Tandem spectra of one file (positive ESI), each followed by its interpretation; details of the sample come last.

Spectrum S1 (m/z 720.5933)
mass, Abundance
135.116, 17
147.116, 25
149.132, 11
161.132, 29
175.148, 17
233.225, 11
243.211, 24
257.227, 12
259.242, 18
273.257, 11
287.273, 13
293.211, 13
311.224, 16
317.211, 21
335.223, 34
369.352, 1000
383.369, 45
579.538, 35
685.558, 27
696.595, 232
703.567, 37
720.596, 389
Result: Main product ions: 383.369 C28H47+, 369.352 C27H45+. Likely CCCCCC(O)C=CC1C(=O)C=CC1CC=CCCCC(=O)OC1CCC2(C)C(=CCC3C2CCC2(C)C(C(C)CCCC(C)C)CCC32)C1 (C47H74O4, [M+NH4]+). Confidence 0.74. Observed at 562 s.
Chance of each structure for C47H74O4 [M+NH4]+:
CCCCCC(O)C=CC1C(=O)C=CC1CC=CCCCC(=O)OC1CCC2(C)C(=CCC3C2CCC2(C)C(C(C)CCCC(C)C)CCC32)C1, p=0.74
something else, p=0.26

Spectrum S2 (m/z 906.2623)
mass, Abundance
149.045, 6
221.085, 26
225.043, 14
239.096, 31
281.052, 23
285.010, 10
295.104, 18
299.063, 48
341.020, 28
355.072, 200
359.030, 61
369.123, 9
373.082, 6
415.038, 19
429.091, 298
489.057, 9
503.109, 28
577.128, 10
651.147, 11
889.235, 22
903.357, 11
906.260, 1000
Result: Likely siloxane background ion. Confidence 0.95. Observed at 564 s.

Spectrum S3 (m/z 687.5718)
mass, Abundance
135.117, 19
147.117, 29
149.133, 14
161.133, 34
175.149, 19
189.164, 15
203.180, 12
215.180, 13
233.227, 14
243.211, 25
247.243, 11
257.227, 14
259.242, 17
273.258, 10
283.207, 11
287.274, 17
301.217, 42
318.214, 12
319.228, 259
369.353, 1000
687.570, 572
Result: Likely inorganic or metal-containing ion. A better scan would help confirm this. Confidence 0.78. Observed at 568 s.

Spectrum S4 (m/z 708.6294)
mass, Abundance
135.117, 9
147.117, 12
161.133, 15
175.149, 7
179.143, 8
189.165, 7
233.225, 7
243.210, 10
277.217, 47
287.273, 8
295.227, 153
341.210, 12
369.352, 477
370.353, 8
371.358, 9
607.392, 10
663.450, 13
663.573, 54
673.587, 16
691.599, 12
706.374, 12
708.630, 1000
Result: Neutral losses: C2H7N to 663.573. [M+NH4]+ of C47H78O3; a weak lead is CCCCCc1oc(CCCCCCCCC(=O)OC2CCC3(C)C(=CCC4C3CCC3(C)C(C(C)CCCC(C)C)CCC43)C2)c(C)c1C or something close to it. Confidence 0.52. Observed at 570 s.
Chance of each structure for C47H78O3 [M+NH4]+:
CCCCCc1oc(CCCCCCCCC(=O)OC2CCC3(C)C(=CCC4C3CCC3(C)C(C(C)CCCC(C)C)CCC43)C2)c(C)c1C, p=0.07
CCCCCCc1cc(C)c(CCCCCCCCC(=O)OC2CCC3(C)C(=CCC4C3CCC3(C)C(C(C)CCCC(C)C)CCC43)C2)o1, p=0.06
CCCc1oc(CCCCCCCCCCC(=O)OC2CCC3(C)C(=CCC4C3CCC3(C)C(C(C)CCCC(C)C)CCC43)C2)c(C)c1C, p=0.04
something else, p=0.83

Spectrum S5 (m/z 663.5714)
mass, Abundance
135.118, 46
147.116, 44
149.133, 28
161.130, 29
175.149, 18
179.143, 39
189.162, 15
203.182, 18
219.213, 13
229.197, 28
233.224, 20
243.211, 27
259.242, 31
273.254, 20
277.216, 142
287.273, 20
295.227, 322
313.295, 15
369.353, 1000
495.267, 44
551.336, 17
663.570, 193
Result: C45H75O3+; most likely C45H74O3 as [M+H]+. No structure assigned. Confidence 0.99. Observed at 572 s.
Chance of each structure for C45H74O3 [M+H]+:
CCCCCc1oc(CCCCCCC(=O)OC2CCC3(C)C(=CCC4C3CCC3(C)C(C(C)CCCC(C)C)CCC43)C2)c(C)c1C, p=0.14
something else, p=0.86

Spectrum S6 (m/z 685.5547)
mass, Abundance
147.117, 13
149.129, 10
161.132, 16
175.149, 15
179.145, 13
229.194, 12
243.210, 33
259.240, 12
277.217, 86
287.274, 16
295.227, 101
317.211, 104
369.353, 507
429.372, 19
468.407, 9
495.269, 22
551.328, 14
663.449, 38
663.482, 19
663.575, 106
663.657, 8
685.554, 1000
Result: C45H74NaO3+; most likely C45H74O3 as [M+Na]+. No structure assigned. Confidence 0.81. Observed at 573 s.

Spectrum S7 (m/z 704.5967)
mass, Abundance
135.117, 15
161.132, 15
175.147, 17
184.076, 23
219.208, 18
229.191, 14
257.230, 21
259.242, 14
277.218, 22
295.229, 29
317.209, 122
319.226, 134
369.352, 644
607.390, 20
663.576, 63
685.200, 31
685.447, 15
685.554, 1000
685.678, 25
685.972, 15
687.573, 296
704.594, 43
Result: Neutral losses: NH3 to 687.573. Ion formula probably C47H78NO3+. Confidence 0.64. Observed at 573 s.

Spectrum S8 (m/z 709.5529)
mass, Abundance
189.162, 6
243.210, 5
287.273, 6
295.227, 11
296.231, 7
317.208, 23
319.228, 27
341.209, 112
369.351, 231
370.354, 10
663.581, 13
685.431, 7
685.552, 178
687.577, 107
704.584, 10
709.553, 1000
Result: A weak lead: CE 20:5;O, C47H74O3, [M+Na]+. Another ion of the same compound would help confirm this. Confidence 0.64. Observed at 573 s.

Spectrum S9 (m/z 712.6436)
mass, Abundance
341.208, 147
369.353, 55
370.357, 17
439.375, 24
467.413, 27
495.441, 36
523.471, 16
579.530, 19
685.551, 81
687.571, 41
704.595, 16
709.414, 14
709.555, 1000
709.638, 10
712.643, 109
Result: The ion is C43H86NO6+. A better scan would help confirm this. Some main peaks are unassigned, so the spectrum may be mixed. Observed at 573 s.

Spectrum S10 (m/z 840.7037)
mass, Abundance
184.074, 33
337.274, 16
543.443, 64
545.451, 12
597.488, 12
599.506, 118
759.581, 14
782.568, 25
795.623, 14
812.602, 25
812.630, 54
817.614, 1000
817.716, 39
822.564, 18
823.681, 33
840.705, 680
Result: Ion formula probably C53H94NO6+. A better scan would help confirm this. Some main peaks are unassigned, so the spectrum may be mixed. Observed at 576 s.

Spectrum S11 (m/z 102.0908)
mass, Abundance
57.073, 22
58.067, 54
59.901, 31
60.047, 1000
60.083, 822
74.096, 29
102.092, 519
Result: Ion formula probably C5H12NO+. Observed at 577 s.

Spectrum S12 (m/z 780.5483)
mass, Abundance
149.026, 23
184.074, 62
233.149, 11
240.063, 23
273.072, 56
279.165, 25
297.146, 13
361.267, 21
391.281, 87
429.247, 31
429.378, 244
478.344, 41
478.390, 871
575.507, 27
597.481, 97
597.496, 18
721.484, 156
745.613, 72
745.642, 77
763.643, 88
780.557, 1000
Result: A weak lead: PC 34:2, C42H80NO8P, [M+Na]+. A better scan would help confirm this. Confidence 0.70. Observed at 578 s.

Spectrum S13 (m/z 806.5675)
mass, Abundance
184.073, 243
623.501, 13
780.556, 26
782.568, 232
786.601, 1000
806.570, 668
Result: Ion formula probably C46H81NO8P+. A better scan would help confirm this. Observed at 579 s.

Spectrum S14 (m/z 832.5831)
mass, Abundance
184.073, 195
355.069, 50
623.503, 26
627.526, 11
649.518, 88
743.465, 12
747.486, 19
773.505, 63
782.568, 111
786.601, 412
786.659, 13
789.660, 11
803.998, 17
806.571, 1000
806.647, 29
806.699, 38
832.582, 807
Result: Ion formula probably C46H84NNaO8P+. Observed at 579 s.

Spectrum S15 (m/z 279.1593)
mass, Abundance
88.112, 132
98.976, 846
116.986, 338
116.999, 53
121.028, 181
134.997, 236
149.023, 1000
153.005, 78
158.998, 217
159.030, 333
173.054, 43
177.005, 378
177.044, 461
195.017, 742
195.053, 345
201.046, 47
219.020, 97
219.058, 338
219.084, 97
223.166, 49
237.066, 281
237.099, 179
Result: C16H23O4+; most likely C16H22O4 as [M+H]+. No structure assigned. Some main peaks are unassigned, so the spectrum may be mixed. Observed at 580 s.

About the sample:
Run type: pooled QC
Data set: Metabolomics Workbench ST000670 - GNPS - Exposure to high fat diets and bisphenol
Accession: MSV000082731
